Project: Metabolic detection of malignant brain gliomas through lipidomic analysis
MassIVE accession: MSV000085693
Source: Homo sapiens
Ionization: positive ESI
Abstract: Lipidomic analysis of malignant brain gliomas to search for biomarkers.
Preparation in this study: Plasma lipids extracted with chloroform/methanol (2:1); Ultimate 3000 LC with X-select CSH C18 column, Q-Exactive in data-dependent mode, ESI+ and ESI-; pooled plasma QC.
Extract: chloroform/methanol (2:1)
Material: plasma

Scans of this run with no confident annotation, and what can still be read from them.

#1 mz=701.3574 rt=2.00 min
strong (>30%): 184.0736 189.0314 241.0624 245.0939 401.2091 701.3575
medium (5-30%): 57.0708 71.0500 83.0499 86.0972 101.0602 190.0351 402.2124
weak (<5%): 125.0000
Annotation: Fragments with one fitting formula: 86.0972 C5H12N+, 83.0499 C5H7O+, 71.0500 C4H7O+, 57.0708 C4H9+.

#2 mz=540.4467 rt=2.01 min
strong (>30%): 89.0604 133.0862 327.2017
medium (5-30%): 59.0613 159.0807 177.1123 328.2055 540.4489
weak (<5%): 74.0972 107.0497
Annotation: Tentatively CCCCCCCCCCCCCCOCCOCCOCCOCCOCCOCCOCCO or a related isomer (C28H58O8, [M+NH4]+). Likely class: Organooxygen compounds. Estimated probability 0.59.
Ranked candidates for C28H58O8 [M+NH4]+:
  CCCCCCCCCCCCCCOCCOCCOCCOCCOCCOCCOCCO 59%
  other 41%
Peak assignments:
  107.0497: C7H7O+
  159.0807: C11H11O+
  327.2017: C14H31O8+
  540.4489: C28H62NO8+ precursor

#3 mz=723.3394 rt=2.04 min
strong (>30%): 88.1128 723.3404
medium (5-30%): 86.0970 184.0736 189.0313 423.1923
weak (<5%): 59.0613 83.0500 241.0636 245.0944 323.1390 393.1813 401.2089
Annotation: Fragments with one fitting formula: 88.1128 C5H14N+, 86.0970 C5H12N+, 83.0500 C5H7O+, 59.0613 C2H7N2+.

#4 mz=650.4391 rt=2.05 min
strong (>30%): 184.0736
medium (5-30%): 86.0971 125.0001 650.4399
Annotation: Probably PC 25:1;O, C33H65NO9P, as [M]+. Estimated probability 0.70.
Peak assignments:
  86.0971: C5H12N+
  125.0001: C2H6O4P+
  650.4399: C33H65NO9P+ precursor

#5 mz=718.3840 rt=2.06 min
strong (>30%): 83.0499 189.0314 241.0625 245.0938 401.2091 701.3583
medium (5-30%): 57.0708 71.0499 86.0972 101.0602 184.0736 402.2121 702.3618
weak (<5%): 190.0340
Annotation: Best ion formula, uncertain: C35H62NO10P2+. Estimated probability 0.75.
Peak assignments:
  57.0708: C4H9+
  71.0499: C4H7O+
  83.0499: C5H7O+
  101.0602: C5H9O2+
  189.0314: C7H10O4P+
  241.0625: C11H14O4P+
  245.0938: C11H18O4P+
  401.2091: C20H34O6P+
  701.3583: C35H59O10P2+ (NH3 lost)

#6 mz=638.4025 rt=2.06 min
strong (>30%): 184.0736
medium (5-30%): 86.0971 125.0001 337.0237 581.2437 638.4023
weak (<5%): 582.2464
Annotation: Tentatively the lipid PC 23:1;O2 (C31H60NO10P, [M+H]+). Estimated probability 0.62.
Peak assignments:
  86.0971: C5H12N+
  125.0001: C2H6O4P+
  638.4023: C31H61NO10P+ precursor

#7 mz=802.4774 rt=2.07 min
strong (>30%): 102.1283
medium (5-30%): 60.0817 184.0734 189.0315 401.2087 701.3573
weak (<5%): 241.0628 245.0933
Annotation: Fragments with one fitting formula: 102.1283 C6H16N+, 60.0817 C3H10N+.

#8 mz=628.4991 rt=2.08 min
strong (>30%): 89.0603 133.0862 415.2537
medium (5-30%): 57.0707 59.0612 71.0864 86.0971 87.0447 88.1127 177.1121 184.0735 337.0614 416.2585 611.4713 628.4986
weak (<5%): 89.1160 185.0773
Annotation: Best ion formula, uncertain: C32H70NO10+. Estimated probability 0.64.
Peak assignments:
  57.0707: C4H9+
  71.0864: C5H11+
  87.0447: C4H7O2+
  89.0603: C4H9O2+
  133.0862: C6H13O3+
  177.1121: C8H17O4+
  415.2537: C18H39O10+
  628.4986: C32H70NO10+ precursor
